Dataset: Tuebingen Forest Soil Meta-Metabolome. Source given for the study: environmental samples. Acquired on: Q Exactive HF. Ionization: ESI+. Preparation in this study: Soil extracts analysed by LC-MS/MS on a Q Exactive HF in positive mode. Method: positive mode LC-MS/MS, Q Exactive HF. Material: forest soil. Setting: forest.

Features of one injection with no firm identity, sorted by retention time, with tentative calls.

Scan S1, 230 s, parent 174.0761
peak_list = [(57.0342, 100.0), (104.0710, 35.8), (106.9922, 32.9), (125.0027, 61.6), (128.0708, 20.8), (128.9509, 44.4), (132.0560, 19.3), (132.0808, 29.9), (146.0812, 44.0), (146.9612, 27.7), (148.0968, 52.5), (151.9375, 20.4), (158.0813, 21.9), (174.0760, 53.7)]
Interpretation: Best ion formula, uncertain: C7H12NO4+.

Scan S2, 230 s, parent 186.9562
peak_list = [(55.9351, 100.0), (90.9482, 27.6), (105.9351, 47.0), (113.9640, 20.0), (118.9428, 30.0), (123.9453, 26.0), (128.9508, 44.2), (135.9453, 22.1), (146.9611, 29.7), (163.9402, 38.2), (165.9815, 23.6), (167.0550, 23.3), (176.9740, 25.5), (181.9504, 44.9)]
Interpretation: Reads as inorganic or metal-containing ion.

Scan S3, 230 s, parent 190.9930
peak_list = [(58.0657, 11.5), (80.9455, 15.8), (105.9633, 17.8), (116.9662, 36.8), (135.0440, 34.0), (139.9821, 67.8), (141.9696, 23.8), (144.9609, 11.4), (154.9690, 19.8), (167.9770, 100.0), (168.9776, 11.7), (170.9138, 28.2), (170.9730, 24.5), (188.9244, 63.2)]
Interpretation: Reads as inorganic or metal-containing ion.

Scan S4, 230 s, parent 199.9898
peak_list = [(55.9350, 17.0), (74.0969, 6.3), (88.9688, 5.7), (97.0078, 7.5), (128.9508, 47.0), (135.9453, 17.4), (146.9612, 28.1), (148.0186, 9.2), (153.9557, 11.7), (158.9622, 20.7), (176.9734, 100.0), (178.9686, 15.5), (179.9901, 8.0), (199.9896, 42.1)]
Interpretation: Reads as inorganic or metal-containing ion.

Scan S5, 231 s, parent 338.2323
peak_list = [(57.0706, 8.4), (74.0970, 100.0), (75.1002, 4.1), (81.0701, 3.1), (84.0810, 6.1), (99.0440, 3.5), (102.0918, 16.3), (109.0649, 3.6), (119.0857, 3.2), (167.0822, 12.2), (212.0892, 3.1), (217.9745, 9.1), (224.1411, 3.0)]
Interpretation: Ion C19H32NO4+, likely [M+H]+ of C19H31NO4; structure open.
Fragment ions: m/z 57.0706 C4H9+; m/z 74.0970 C4H12N+; m/z 84.0810 C5H10N+; m/z 102.0918 C5H12NO+
Ranked candidates for C19H31NO4 [M+H]+: CCN(CCO)CC1C(=O)OC2C1CCC(C)=CCCC1(C)OC21 15%; other 85%

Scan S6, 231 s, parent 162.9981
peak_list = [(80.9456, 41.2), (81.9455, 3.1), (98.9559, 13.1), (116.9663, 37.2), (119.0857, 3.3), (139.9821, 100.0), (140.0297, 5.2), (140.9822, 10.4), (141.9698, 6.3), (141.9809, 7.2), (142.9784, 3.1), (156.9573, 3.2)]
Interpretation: Reads as inorganic or metal-containing ion.

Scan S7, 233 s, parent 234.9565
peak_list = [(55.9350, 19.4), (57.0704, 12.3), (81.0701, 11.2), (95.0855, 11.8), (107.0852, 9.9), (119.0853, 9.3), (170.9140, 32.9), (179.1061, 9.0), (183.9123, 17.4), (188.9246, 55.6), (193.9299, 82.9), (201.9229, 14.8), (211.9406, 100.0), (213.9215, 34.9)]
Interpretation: Likely iron adduct ion: FeC5H8N2O3Cl+.

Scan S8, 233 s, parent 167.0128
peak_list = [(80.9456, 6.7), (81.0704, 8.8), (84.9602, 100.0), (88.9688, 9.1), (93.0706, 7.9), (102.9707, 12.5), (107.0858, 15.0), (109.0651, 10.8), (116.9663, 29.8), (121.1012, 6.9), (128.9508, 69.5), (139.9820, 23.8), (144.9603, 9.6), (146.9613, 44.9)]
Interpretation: Reads as inorganic or metal-containing ion. This scan alone may not settle the call.

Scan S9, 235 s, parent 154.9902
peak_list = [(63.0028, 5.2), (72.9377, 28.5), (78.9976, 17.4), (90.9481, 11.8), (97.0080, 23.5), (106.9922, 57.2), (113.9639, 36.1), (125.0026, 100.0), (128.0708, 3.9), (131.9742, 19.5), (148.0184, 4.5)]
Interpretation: Likely iron adduct ion: FeC4H7N2O+. This scan alone may not settle the call.

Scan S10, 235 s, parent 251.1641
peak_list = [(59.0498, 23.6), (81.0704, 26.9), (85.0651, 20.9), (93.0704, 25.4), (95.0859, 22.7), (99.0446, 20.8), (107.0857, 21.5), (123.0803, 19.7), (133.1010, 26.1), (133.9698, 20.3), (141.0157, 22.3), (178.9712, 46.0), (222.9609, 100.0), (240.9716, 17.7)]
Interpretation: Ion formula C15H23O3+; adduct and structure open.
Fragment ions: m/z 59.0498 C3H7O+; m/z 81.0704 C6H9+; m/z 85.0651 C5H9O+; m/z 93.0704 C7H9+; m/z 95.0859 C7H11+; m/z 99.0446 C5H7O2+; m/z 107.0857 C8H11+; m/z 123.0803 C8H11O+; m/z 133.1010 C10H13+

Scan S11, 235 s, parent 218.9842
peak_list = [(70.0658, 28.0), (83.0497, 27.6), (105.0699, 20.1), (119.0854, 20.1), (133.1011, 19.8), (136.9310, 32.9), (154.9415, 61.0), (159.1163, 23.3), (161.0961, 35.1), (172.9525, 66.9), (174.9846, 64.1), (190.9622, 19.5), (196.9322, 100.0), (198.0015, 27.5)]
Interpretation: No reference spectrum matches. No confident formula.

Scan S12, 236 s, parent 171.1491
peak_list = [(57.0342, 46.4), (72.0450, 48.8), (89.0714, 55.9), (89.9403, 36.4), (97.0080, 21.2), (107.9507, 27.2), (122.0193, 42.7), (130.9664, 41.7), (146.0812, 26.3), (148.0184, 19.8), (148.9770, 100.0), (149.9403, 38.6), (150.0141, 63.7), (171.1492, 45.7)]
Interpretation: Ion formula C9H19N2O+; adduct and structure open. Some main peaks are unassigned, so the spectrum may be mixed.

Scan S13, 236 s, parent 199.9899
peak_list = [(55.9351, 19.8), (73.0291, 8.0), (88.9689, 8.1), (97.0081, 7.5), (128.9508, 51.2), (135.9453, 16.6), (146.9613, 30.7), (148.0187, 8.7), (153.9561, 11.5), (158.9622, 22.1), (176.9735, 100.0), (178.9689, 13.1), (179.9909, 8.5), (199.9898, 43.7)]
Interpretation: Reads as inorganic or metal-containing ion.

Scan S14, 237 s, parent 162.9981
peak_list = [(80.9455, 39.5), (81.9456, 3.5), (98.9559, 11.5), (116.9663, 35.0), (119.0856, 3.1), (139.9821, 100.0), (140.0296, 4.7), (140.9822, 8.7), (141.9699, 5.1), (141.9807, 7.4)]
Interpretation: Reads as inorganic or metal-containing ion.

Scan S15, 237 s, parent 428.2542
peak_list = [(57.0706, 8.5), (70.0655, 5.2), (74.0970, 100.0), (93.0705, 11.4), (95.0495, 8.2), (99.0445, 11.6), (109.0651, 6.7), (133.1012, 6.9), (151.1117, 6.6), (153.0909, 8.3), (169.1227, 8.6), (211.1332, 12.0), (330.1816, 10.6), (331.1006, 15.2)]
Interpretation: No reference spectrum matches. Ranked ion formulas (unconfirmed): C24H34N3O4+ 0.73. The first would be C24H33N3O4 as [M+H]+. Under C24H34N3O4+: main product ions: 330.1816 C18H24N3O3+, 211.1332 C12H19O3+, 169.1227 C10H17O2+, 153.0909 C9H13O2+, 151.1117 C10H15O+, 133.1012 C10H13+, 109.0651 C7H9O+, 99.0445 C5H7O2+, 95.0495 C6H7O+, 93.0705 C7H9+, 74.0970 C4H12N+, 70.0655 C4H8N+, 57.0706 C4H9+.
